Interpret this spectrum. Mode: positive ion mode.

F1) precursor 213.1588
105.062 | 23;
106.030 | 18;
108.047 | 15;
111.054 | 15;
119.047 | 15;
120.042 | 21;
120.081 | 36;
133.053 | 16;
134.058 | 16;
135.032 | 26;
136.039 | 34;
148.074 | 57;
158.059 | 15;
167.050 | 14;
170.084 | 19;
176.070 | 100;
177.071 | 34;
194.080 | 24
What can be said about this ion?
Ion formula probably C11H21N2O2+. Much of the strong signal is not assigned to this ion. Retention 46 s.

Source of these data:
Organism: Homo sapiens
Mass spectrometer: maXis
Study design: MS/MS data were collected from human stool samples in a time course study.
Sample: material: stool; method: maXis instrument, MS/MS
Title: Human Stool Study from Human Stool
Tags: Human, Time Course, Stool
MassIVE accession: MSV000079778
